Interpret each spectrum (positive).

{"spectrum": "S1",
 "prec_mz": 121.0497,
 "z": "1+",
 "ions": {"52.0182": [4, "C3H2N+ loss of C2H3N3"], "56.9639": 13, "60.9606": 2, "61.0060": 2, "67.0288": [7, "C3H3N2+ loss of C2H2N2"], "67.0509": 2, "69.0038": 1, "70.0124": 1, "77.0188": 2, "77.0379": 3, "79.0549": 1, "80.0492": 1, "82.9892": 1, "83.0489": 1, "91.0547": 2, "94.0397": [40, "C4H4N3+ loss of HCN"], "95.0222": 1, "95.0426": 2, "106.0649": 2, "107.0739": 1, "109.0507": 1, "121.0512": [100, "precursor"]}}
Annotation: Ion C5H5N4+, likely [M+H]+ of C5H4N4; structure open. This scan alone may not settle the call. Confidence 0.88. Eluted at 464 s.
Structure candidates for C5H4N4 [M+H]+, most likely first: Purine, c1ncc2nc[nH]c2n1, p=0.31; 1H-pyrrolo[2,3-d]imidazol-5-imine, N=C1C=c2[nH]cnc2=N1, p=0.12; something else, p=0.57

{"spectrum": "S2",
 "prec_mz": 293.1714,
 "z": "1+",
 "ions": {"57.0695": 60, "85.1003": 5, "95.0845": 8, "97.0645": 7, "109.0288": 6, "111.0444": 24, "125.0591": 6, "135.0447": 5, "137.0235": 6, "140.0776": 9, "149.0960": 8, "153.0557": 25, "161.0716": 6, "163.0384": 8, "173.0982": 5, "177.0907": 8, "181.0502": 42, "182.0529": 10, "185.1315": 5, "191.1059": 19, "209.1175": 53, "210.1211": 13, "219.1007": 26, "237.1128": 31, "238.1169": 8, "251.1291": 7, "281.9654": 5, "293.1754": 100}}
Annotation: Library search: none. Ranked ion formulas (unconfirmed): C17H25O4+ (score 0.46, explains 75%). By mass alone: 111.0444 C6H7O2+, 57.0695 C4H9+. Eluted at 461 s.

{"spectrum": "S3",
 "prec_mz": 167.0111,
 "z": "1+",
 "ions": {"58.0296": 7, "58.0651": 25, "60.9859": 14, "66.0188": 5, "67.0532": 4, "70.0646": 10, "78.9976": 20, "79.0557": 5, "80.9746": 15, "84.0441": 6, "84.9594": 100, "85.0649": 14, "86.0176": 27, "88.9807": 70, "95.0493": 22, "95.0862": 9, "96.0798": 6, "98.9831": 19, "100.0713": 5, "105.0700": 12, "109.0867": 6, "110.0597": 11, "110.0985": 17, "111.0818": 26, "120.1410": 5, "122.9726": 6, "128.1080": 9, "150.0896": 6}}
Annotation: Reads as inorganic or metal-containing ion. This scan alone may not settle the call. Confidence 0.78. Eluted at 454 s.

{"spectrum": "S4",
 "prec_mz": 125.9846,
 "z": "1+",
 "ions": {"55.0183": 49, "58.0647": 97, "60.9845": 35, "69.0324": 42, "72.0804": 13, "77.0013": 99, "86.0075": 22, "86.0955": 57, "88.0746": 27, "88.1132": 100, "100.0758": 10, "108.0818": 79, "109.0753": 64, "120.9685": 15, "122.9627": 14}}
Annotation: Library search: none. Formula: undetermined. Eluted at 456 s.

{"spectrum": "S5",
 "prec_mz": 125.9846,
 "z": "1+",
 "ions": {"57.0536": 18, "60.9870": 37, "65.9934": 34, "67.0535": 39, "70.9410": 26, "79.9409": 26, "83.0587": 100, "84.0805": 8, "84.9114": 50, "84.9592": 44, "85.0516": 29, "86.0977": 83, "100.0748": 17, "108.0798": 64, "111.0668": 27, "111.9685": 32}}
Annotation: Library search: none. Formula: undetermined. Eluted at 451 s.

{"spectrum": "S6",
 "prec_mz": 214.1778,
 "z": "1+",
 "ions": {"55.0542": 2, "57.0705": [4, "C4H9+"], "58.0649": [100, "C3H8N+"], "79.0542": 2, "82.0721": 2, "90.9050": 3, "92.9482": 5, "93.0684": 4, "95.0839": 5, "97.1025": 5, "98.0966": [14, "C6H12N+"], "99.0991": 2, "105.0701": 2, "110.9793": 2, "116.9761": 3, "121.1014": [38, "C9H13+ loss of C3H11NO2"], "122.1048": 4, "131.9314": 2, "139.1116": [15, "C9H15O+ loss of C3H9NO"], "139.1317": 3, "156.1394": 5, "171.1500": 2, "176.0063": 2, "176.0293": 3, "196.1703": [32, "C12H22NO+ loss of H2O"], "197.1743": 9, "198.1750": 3, "214.1788": [3, "precursor"]}}
Annotation: Ion C12H24NO2+, likely [M+H]+ of C12H23NO2; structure open. Confidence 0.84. Eluted at 467 s.

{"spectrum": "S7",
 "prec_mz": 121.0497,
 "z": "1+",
 "ions": {"52.0190": 1, "55.0516": 1, "56.9640": 11, "61.0060": 1, "67.0285": [10, "C3H3N2+ loss of C2H2N2"], "74.9766": 1, "77.0136": 1, "79.0531": 1, "80.0496": 1, "84.0441": 1, "88.0255": 1, "94.0401": [31, "C4H4N3+ loss of HCN"], "94.0629": 2, "95.0391": 1, "105.0350": 1, "105.0701": 3, "106.0747": 1, "107.0708": 3, "108.0674": 1, "109.0903": 1, "110.0927": 1, "121.0509": [100, "precursor"]}}
Annotation: Ion C5H5N4+, likely [M+H]+ of C5H4N4; structure open. This scan alone may not settle the call. Confidence 0.88. Eluted at 461 s.
Structure candidates for C5H4N4 [M+H]+, most likely first: Purine, c1ncc2nc[nH]c2n1, p=0.31; 1H-pyrrolo[2,3-d]imidazol-5-imine, N=C1C=c2[nH]cnc2=N1, p=0.12; something else, p=0.57

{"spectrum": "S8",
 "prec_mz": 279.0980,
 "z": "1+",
 "ions": {"56.0491": [57, "C3H6N+"], "57.0703": [13, "C4H9+"], "75.0244": 7, "80.9485": 14, "84.0441": [61, "C4H6NO+"], "94.0643": [18, "C6H8N+"], "104.0523": [100, "C4H10NS+"], "105.0699": [8, "C8H9+"], "115.0880": 6, "118.0437": 9, "130.0488": 15, "131.0157": [10, "C5H7O2S+"], "133.0316": [31, "C5H9O2S+"], "147.0815": [11, "C10H11O+"], "149.0242": [12, "C8H5O3+"], "150.0556": [8, "C8H8NO2+"], "168.0665": [10, "C8H10NO3+"], "172.1023": 6, "194.9180": 9, "198.9442": 12, "205.1011": [17, "C8H17N2O2S+ loss of C2H2O3"], "216.0647": 8, "216.1387": 6, "221.1345": 8, "222.1122": 8, "223.1386": 13, "249.1245": 7, "261.1685": 7}}
Annotation: [M+H]+ of C10H18N2O5S; best candidate, uncertain: gamma-Glutamylmethionine, CSCCC(NC(=O)CCC(N)C(=O)O)C(=O)O. Class: Carboxylic acids and derivatives. Confidence 0.52. Eluted at 454 s.
Structure candidates for C10H18N2O5S [M+H]+, most likely first: gamma-Glutamylmethionine, CSCCC(NC(=O)CCC(N)C(=O)O)C(=O)O, p=0.52; Met-Glu, CSCCC(N)C(=O)NC(CCC(=O)O)C(=O)O, p=0.03; something else, p=0.45

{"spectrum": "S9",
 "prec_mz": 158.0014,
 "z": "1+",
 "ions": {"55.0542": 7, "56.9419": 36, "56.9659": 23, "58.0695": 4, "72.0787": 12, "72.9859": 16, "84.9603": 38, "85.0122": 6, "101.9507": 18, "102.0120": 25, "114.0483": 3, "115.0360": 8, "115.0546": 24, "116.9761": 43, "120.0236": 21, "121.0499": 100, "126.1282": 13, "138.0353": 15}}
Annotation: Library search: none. Formula: undetermined. Eluted at 449 s.

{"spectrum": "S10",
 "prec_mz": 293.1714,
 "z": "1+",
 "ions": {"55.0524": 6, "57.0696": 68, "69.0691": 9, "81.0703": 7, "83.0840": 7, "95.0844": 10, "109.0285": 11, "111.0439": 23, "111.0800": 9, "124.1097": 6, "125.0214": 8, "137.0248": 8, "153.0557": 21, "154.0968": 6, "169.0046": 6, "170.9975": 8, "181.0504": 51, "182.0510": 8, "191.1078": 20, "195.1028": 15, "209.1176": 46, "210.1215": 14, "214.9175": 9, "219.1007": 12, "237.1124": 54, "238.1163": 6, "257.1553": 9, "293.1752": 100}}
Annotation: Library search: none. Ranked ion formulas (unconfirmed): C17H25O4+ (score 0.41, explains 61%). Losses from the precursor: C4H8 to 237.1124. By mass alone: 154.0968 C7H12N3O+, 81.0703 C6H9+, 69.0691 C5H9+, 57.0696 C4H9+. Eluted at 466 s.

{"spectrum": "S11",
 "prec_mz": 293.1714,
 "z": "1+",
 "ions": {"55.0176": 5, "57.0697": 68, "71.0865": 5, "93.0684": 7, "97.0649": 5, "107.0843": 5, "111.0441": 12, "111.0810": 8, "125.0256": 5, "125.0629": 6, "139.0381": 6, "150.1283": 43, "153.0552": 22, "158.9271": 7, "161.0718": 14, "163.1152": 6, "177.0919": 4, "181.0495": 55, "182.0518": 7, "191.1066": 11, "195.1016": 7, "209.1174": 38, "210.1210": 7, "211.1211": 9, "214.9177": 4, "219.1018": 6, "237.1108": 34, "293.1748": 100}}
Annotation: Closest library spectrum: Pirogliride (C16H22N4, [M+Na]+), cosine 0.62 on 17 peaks; too weak to name it. Formula: undetermined. Losses from the precursor: C4H8 to 237.1108. By mass alone: 111.0810 C7H11O+, 111.0441 C6H7O2+, 97.0649 C6H9O+, 57.0697 C4H9+, 55.0176 C3H3O+. Eluted at 459 s.

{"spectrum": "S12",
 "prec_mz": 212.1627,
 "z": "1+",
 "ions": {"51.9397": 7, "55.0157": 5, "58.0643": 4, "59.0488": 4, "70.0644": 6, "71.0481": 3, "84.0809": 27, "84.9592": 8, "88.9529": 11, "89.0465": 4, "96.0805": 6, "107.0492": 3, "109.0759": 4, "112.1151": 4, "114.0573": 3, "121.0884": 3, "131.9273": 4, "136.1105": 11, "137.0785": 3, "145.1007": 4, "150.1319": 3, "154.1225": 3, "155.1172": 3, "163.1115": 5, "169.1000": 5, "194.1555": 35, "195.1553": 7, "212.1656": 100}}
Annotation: The ion is C12H22NO2+. Eluted at 462 s.

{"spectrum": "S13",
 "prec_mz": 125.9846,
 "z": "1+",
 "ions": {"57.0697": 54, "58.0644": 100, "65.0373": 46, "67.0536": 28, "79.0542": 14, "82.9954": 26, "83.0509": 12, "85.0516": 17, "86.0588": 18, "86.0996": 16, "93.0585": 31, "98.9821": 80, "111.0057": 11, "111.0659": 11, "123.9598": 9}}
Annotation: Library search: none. Formula: undetermined. Eluted at 447 s.

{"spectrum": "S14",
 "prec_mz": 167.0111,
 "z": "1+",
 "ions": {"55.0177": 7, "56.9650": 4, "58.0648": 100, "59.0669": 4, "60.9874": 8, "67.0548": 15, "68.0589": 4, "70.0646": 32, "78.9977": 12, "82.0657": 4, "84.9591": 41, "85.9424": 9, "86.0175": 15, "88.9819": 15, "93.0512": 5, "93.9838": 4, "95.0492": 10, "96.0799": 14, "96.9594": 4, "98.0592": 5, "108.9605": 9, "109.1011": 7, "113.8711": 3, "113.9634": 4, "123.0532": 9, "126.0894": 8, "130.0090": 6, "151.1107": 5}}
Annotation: Reads as inorganic or metal-containing ion. This scan alone may not settle the call. Confidence 0.78. Eluted at 449 s.

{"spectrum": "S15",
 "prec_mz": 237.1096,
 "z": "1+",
 "ions": {"55.0176": [35, "C3H3O+"], "57.0700": [99, "C4H9+"], "58.0646": 19, "68.0491": 15, "69.0696": [14, "C5H9+"], "83.0492": [40, "C5H7O+"], "97.0649": [27, "C6H9O+"], "103.0387": [15, "C4H7O3+"], "107.0493": [15, "C7H7O+"], "111.0428": 100, "111.0797": [35, "C7H11O+"], "115.1102": 14, "135.1169": [36, "C10H15+"], "153.0550": [27, "C8H9O3+ loss of C5H8O"], "160.1138": 17, "162.1251": 16, "163.0398": [19, "C9H7O3+ loss of C4H10O"], "163.1116": [16, "C11H15O+ loss of C2H2O3"], "165.0908": [20, "C10H13O2+ loss of C3H4O2"], "177.0888": 23, "178.9803": 17, "179.9892": 15, "181.0499": [61, "C9H9O4+ loss of C4H8"], "191.1091": 29, "191.1531": 19, "195.1015": [17, "C11H15O3+ loss of C2H2O"], "209.1156": 32, "222.1483": 17}}
Annotation: The ion is C13H17O4+. Confidence 0.93. Eluted at 462 s.
Structure candidates for C13H16O4 [M+H]+, most likely first: COc1cc2c(cc1OC)C(=O)CC(C)(C)O2, p=0.18; something else, p=0.82

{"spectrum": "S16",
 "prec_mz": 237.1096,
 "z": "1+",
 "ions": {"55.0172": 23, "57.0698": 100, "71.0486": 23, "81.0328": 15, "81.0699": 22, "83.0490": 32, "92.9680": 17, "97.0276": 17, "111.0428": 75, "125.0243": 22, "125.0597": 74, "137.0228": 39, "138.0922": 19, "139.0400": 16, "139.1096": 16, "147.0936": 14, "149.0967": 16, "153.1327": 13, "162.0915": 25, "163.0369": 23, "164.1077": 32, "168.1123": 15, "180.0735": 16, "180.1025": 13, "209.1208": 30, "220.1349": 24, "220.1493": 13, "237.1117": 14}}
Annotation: Tentative composition C13H17O4+. Eluted at 457 s.

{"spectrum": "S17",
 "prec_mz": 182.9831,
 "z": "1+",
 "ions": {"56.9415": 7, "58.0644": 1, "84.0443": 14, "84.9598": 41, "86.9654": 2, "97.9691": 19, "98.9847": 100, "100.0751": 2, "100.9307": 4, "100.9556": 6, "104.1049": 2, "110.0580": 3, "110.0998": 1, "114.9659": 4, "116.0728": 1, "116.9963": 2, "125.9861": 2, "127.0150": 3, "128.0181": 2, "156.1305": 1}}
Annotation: Reads as inorganic or metal-containing ion. Confidence 0.80. Eluted at 462 s.

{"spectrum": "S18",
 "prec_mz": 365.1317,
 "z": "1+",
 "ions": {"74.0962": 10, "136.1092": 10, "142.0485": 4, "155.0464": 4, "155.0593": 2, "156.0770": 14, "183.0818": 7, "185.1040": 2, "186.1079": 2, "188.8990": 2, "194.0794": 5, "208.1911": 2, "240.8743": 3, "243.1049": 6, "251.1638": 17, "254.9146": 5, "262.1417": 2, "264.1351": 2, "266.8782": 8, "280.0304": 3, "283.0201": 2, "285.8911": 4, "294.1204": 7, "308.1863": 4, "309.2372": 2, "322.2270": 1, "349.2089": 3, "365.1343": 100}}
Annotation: Tentative composition C20H22NaO5+. This scan alone may not settle the call. Eluted at 446 s.

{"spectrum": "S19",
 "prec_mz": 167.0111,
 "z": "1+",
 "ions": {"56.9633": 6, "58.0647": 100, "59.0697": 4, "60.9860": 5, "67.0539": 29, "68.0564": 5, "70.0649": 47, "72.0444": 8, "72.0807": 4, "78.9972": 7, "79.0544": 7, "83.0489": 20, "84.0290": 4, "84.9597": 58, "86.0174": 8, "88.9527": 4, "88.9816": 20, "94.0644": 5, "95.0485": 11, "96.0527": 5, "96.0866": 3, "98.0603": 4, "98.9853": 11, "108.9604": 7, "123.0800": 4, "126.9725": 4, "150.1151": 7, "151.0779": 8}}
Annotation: Reads as inorganic or metal-containing ion. This scan alone may not settle the call. Confidence 0.77. Eluted at 446 s.

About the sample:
Source: Streptomyces sp.
Strain: CBMAI 2043
Medium: GYM
Material: mycelium
Project: Endophytic Streptomyces sp. CBMAI 2043
